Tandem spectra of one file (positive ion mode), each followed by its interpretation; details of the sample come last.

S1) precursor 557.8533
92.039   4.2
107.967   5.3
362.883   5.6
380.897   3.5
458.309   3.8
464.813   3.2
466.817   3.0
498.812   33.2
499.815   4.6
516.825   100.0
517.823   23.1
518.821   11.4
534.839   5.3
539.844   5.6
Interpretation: Likely inorganic or metal-containing ion. Elutes at 375 s.

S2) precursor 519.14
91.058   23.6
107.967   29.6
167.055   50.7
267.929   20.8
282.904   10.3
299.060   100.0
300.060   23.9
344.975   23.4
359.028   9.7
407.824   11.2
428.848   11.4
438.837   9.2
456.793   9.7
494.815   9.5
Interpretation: Likely siloxane background ion. Elutes at 375 s.

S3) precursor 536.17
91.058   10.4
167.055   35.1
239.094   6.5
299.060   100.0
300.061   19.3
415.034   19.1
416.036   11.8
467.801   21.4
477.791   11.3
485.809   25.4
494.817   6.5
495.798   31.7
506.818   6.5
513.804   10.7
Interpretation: Likely siloxane background ion. Elutes at 378 s.

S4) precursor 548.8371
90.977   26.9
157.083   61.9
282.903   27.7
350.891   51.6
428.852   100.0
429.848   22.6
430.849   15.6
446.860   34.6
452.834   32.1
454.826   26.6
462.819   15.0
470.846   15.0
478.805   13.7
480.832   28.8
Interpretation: Likely inorganic or metal-containing ion. Elutes at 385 s.

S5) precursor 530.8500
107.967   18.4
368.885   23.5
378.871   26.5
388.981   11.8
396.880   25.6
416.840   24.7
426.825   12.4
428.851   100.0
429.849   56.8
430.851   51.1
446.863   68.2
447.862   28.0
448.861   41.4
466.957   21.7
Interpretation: Likely inorganic or metal-containing ion. Elutes at 393 s.

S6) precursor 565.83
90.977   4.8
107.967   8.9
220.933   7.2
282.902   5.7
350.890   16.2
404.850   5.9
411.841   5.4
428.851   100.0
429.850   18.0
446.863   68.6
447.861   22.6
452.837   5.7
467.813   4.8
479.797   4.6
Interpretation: Likely inorganic or metal-containing ion. Elutes at 395 s.

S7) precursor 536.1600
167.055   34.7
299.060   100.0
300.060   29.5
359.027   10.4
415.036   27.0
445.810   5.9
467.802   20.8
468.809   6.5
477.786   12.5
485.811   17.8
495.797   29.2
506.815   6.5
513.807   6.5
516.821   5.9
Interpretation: Likely siloxane background ion. Elutes at 397 s.

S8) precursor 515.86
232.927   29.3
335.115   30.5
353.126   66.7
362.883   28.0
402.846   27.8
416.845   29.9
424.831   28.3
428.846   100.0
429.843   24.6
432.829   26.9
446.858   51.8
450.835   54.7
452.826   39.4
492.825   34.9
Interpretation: Likely inorganic or metal-containing ion. Elutes at 397 s.

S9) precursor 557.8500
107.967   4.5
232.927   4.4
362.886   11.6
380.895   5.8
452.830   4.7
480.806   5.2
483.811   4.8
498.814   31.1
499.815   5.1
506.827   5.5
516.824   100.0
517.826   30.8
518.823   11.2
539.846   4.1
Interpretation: Likely inorganic or metal-containing ion. Elutes at 400 s.

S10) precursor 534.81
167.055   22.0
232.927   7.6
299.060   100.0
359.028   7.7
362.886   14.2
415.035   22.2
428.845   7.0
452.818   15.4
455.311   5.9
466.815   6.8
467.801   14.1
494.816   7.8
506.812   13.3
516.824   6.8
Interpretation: Likely inorganic or metal-containing ion. Elutes at 405 s.

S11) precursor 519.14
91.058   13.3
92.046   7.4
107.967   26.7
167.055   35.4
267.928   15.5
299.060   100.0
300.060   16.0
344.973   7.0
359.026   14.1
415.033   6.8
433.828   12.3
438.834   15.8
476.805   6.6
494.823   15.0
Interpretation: Likely siloxane background ion. Elutes at 406 s.

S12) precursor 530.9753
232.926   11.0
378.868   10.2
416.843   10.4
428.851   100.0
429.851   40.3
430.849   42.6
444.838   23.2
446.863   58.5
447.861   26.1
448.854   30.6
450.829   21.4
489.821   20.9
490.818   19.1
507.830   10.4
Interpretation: Likely inorganic or metal-containing ion. Elutes at 407 s.

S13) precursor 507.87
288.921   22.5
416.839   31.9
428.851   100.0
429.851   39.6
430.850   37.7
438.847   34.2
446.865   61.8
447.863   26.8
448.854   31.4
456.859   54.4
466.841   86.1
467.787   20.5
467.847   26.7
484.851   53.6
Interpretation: Likely inorganic or metal-containing ion. Elutes at 410 s.

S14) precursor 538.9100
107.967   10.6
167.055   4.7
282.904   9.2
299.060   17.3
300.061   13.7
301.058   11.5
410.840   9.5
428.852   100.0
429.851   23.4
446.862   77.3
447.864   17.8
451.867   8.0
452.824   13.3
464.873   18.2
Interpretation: Likely inorganic or metal-containing ion. Elutes at 412 s.

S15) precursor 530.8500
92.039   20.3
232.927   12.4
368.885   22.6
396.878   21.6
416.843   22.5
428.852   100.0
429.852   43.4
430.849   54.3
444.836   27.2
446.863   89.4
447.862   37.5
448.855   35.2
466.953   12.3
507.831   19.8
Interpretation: Likely inorganic or metal-containing ion. Elutes at 414 s.

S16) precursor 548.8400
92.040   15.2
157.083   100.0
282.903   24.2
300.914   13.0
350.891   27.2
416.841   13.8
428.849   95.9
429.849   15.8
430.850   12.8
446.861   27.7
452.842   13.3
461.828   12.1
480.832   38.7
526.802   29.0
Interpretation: Likely inorganic or metal-containing ion. Elutes at 423 s.

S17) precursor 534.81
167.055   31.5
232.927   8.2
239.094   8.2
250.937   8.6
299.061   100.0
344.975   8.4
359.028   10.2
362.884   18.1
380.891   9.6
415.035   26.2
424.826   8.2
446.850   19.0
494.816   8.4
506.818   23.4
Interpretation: Likely inorganic or metal-containing ion. Elutes at 426 s.

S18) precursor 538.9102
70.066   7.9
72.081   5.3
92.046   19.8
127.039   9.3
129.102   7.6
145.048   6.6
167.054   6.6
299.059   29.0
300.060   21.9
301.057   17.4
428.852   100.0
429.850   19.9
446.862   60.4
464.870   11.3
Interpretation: Likely inorganic or metal-containing ion. Elutes at 474 s.

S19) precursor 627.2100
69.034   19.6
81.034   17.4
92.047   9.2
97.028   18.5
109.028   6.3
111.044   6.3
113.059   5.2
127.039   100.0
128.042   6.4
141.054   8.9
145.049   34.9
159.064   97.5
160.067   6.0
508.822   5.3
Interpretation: Low-mass fragments fit 111.044 C6H7O2+, 97.028 C5H5O2+, 81.034 C5H5O+, 69.034 C4H5O+. Elutes at 477 s.

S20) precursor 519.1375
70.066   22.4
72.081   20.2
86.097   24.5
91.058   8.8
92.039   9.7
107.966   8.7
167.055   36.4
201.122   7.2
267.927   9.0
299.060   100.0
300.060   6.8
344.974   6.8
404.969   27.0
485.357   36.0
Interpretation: Likely siloxane background ion. This scan alone may not settle the call. Elutes at 486 s.

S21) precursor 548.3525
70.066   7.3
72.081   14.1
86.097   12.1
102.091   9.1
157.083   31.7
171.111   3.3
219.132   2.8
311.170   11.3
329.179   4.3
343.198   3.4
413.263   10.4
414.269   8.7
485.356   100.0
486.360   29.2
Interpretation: Low-mass fragments fit 86.097 C5H12N+, 72.081 C4H10N+, 70.066 C4H8N+. Elutes at 488 s.

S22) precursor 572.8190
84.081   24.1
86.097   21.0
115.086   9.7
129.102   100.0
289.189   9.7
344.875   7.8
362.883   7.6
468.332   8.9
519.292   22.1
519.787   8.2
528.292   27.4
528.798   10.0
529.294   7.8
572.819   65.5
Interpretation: Low-mass fragments fit 115.086 C5H11N2O+, 86.097 C5H12N+, 84.081 C5H10N+. Elutes at 490 s.

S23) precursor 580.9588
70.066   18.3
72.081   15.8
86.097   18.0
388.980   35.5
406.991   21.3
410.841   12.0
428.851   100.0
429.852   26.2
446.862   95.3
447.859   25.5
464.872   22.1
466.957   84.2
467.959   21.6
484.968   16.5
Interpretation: Likely inorganic or metal-containing ion. Elutes at 505 s.

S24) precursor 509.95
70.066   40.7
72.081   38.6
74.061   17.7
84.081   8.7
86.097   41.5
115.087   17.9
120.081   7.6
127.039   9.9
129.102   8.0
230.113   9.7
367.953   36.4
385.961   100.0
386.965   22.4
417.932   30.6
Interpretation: Likely inorganic or metal-containing ion. This scan alone may not settle the call. Elutes at 507 s.

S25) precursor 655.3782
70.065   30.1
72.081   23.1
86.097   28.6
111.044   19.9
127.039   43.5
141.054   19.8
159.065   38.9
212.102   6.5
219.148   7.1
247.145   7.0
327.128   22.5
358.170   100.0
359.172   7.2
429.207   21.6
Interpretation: Low-mass fragments fit 86.097 C5H12N+, 72.081 C4H10N+, 70.065 C4H8N+. Elutes at 512 s.

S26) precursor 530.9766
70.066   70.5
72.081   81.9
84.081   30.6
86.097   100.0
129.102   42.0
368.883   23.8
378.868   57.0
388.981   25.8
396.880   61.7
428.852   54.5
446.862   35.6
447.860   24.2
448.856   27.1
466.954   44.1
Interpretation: Likely inorganic or metal-containing ion. This scan alone may not settle the call. Elutes at 514 s.

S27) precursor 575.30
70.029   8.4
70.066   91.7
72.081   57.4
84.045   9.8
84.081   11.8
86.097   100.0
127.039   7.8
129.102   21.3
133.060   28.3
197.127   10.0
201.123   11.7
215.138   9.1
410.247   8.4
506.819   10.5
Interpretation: Low-mass fragments fit 127.039 C6H7O3+, 86.097 C5H12N+, 84.081 C5H10N+, 84.045 C4H6NO+, 72.081 C4H10N+, 70.066 C4H8N+, 70.029 C3H4NO+. Elutes at 520 s.

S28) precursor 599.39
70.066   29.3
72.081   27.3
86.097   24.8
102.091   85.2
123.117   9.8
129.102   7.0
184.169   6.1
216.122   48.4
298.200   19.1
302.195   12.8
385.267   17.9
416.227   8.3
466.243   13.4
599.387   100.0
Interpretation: Low-mass fragments fit 123.117 C9H15+, 86.097 C5H12N+, 72.081 C4H10N+, 70.066 C4H8N+. Elutes at 531 s.

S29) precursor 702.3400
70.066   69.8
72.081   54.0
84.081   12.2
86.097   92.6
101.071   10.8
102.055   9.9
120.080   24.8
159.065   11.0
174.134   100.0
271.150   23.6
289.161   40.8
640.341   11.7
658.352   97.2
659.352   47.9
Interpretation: Low-mass fragments fit 120.080 C8H10N+, 102.055 C4H8NO2+, 101.071 C4H9N2O+, 86.097 C5H12N+, 84.081 C5H10N+, 72.081 C4H10N+, 70.066 C4H8N+. Elutes at 541 s.

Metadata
Source: Nostoc punctiforme
MS platform: Q Exactive
Study design: Nostoc punctiforme wild type and a pks2 knockout mutant were grown on nitrogen-replete (BG11) and nitrogen-free (BG110) agar. Colonies and surrounding agar were extracted to compare metabolite profiles between mutant and wild type.
Preparation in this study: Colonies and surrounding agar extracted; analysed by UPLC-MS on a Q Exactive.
Strain: ATCC 29133 (PCC 73102)
Genotype: wild type
Extract: agar surrounding colonies
Data set: Nostoc punctiforme ATCC 29133
